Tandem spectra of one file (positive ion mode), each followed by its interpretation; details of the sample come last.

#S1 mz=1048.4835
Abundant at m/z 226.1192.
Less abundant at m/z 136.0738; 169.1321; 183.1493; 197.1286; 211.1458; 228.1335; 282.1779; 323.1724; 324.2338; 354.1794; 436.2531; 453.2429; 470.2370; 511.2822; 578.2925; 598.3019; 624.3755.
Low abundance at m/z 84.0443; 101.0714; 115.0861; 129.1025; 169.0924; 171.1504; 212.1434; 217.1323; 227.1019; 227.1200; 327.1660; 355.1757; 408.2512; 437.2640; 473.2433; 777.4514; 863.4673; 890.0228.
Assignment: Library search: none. Formula: undetermined. Fragments with one fitting formula: 171.1504 C9H19N2O+, 115.0861 C5H11N2O+, 101.0714 C4H9N2O+. Retention time: 302 s.

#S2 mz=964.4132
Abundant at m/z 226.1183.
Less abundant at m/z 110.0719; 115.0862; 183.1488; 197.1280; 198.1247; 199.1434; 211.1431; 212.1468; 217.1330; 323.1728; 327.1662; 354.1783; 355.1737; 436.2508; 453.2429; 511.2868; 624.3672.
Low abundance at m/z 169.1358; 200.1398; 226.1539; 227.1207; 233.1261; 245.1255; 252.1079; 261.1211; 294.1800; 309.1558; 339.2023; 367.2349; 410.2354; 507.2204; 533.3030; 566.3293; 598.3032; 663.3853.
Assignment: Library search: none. Formula: undetermined. Fragments with one fitting formula: 115.0862 C5H11N2O+. Retention time: 302 s.

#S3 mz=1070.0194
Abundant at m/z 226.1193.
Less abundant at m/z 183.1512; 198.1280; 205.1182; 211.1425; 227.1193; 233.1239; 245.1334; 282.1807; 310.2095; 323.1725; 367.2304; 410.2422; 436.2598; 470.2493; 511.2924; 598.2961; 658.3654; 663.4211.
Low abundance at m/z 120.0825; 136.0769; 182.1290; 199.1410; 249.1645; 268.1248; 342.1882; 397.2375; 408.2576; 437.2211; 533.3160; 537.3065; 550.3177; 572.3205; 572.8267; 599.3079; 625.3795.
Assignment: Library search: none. Formula: undetermined. Fragments with one fitting formula: 136.0769 C8H10NO+. Retention time: 320 s.

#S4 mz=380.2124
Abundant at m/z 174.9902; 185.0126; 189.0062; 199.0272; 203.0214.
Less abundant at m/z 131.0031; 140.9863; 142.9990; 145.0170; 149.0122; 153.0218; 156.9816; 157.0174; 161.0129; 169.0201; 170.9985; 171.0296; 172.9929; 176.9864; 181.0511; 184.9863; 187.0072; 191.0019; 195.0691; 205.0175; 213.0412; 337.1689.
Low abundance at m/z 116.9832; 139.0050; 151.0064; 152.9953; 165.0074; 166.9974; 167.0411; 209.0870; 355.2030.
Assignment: Reads as metal adduct ion. Retention time: 511 s.

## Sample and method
Source: Homo sapiens
MS platform: maXis
This injection: material: breast milk; extract: methanol-water (4:1); method: positive ESI, C18 RP-UPLC, maXis Impact, 10 uL injection; clinical group: healthy
Tags: breast milk, GNPS, SEED CMI
